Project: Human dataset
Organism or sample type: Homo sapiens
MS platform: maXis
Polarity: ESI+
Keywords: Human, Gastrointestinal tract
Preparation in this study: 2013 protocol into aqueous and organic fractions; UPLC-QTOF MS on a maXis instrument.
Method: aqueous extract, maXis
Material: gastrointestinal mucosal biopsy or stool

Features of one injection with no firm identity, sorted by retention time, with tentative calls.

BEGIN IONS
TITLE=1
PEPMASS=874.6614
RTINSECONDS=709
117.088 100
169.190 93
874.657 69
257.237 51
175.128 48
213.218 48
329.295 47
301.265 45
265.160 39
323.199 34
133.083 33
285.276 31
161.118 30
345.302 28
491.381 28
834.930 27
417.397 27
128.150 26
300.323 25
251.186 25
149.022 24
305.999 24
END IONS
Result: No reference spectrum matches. Formula: undetermined.

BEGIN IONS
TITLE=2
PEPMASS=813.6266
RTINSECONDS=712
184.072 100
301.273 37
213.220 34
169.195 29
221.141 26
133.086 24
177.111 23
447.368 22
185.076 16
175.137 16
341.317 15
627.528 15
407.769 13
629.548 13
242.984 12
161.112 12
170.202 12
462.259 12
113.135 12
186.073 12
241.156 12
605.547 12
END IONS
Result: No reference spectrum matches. Formula: undetermined. Fragments with one fitting formula: 169.195 C12H25+.

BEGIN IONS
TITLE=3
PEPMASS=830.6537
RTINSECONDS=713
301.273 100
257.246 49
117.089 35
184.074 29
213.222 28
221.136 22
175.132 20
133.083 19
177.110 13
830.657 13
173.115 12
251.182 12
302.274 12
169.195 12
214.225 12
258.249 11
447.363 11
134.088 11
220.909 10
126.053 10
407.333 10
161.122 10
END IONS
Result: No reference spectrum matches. Formula: undetermined. Fragments with one fitting formula: 169.195 C12H25+.

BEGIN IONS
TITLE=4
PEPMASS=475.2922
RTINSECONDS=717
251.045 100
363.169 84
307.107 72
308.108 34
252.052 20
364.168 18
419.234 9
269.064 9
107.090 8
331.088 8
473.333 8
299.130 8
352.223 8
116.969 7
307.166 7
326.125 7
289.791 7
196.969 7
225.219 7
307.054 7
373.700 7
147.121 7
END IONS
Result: Ion formula probably C28H44O4P+. A better scan would help confirm this. (p = 0.63).
Chance of each structure for C28H43O4P [M+H]+: 0.16 CC(C)(C)CC(C)(C)c1ccc(OP(=O)(O)Oc2ccc(C(C)(C)CC(C)(C)C)cc2)cc1; 0.05 bis(2,4-ditert-butylphenyl) hydrogen phosphate, CC(C)(C)c1ccc(OP(=O)(O)Oc2ccc(C(C)(C)C)cc2C(C)(C)C)c(C(C)(C)C)c1; 0.04 bis(4-tert-butylphenyl) 2-ethylhexyl phosphate, CCCCC(CC)COP(=O)(Oc1ccc(C(C)(C)C)cc1)Oc1ccc(C(C)(C)C)cc1; 0.03 bis(4-octylphenyl) hydrogen phosphate, CCCCCCCCc1ccc(OP(=O)(O)Oc2ccc(CCCCCCCC)cc2)cc1; 0.72 something else
Peak formulas, by exact mass: m/z 419.234 C24H36O4P+ loss of C4H8; m/z 363.169 C20H28O4P+; m/z 307.107 C16H20O4P+; m/z 251.045 C12H12O4P+

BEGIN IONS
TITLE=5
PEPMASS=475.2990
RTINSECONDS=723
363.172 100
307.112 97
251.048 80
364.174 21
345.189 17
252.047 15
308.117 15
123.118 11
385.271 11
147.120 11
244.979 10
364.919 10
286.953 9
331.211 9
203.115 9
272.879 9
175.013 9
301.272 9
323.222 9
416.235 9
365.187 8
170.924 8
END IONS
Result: Ion formula probably C28H44O4P+. A better scan would help confirm this.

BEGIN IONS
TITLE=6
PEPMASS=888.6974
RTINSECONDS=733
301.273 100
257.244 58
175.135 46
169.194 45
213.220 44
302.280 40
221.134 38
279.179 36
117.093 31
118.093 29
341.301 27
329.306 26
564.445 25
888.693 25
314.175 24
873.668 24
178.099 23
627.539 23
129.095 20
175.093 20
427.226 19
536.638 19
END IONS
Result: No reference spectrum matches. Formula: undetermined. Fragments with one fitting formula: 169.194 C12H25+.

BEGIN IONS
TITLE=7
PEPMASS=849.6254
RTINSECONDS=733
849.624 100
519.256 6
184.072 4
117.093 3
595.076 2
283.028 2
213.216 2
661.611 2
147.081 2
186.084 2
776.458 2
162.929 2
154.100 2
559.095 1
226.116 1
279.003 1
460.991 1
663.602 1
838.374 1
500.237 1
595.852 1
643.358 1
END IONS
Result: Ion formula probably C45H90N2O10P+. Another ion of the same compound would help confirm this.

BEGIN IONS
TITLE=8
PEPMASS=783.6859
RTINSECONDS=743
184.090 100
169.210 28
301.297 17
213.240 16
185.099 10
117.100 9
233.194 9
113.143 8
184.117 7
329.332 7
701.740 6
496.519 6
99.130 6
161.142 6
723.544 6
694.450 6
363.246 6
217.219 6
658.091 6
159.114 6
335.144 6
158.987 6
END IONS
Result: Ion formula probably C51H91O5+.

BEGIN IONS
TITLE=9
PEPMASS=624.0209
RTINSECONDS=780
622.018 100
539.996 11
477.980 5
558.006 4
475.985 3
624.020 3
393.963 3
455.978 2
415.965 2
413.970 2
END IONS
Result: Likely inorganic or metal-containing ion. A better scan would help confirm this. (p = 0.78)

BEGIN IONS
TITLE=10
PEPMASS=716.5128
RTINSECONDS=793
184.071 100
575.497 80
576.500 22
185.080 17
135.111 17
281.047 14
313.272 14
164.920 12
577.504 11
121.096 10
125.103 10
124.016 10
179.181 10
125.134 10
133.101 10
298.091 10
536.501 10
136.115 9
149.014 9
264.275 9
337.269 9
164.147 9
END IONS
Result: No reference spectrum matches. Formula: undetermined. Mass differences fit C2H8NO4P to 575.497. Fragments with one fitting formula: 133.101 C10H13+, 121.096 C4H13N2O2+.

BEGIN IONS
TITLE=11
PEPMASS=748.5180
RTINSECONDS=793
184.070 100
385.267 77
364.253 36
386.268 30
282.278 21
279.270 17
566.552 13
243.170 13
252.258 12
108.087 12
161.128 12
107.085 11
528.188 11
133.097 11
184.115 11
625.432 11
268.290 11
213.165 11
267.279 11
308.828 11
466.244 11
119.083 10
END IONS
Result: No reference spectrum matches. Formula: undetermined. Fragments with one fitting formula: 107.085 C8H11+.

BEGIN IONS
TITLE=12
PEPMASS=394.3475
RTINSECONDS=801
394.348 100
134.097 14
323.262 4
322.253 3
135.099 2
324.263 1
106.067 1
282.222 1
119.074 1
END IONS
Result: [M+H]+ of C28H43N; best candidate, uncertain: DODPA, CC(C)(C)CC(C)(C)c1ccc(Nc2ccc(C(C)(C)CC(C)(C)C)cc2)cc1. Likely class: Benzene and substituted derivatives. (p = 0.57).
Chance of each structure for C28H43N [M+H]+: 0.57 DODPA, CC(C)(C)CC(C)(C)c1ccc(Nc2ccc(C(C)(C)CC(C)(C)C)cc2)cc1; 0.12 CCCCCC(C)(C)c1ccc(Nc2ccc(C(C)(C)CCCCC)cc2)cc1; 0.04 CCC(C)(C)C(C)(C)c1ccc(Nc2ccc(C(C)(C)C(C)(C)CC)cc2)cc1; 0.27 something else
Peak formulas, by exact mass: m/z 394.348 C28H44N+ precursor; m/z 322.253 C23H32N+ loss of C5H12; m/z 282.222 C20H28N+; m/z 134.097 C9H12N+

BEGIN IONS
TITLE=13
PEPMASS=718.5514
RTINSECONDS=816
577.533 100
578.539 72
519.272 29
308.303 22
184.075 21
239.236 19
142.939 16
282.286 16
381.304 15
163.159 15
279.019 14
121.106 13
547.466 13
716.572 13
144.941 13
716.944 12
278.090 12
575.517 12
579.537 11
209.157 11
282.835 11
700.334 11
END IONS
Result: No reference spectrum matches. Formula: undetermined. Mass differences fit C2H8NO4P to 577.533.

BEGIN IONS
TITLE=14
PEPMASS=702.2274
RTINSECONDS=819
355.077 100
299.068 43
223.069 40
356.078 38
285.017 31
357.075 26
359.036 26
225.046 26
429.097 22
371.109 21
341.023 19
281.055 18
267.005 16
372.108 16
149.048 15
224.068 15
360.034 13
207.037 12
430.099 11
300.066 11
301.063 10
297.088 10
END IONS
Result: Likely siloxane background ion. (p = 0.95)

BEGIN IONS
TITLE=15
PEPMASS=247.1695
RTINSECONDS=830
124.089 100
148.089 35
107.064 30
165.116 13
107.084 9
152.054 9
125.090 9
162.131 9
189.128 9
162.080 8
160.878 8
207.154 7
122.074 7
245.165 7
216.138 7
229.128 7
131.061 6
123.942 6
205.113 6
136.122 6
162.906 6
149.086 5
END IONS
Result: Ion formula probably C16H23O2+. (p = 0.76).
Peak formulas, by exact mass: m/z 189.128 C13H17O+ loss of C3H6O; m/z 107.084 C8H11+
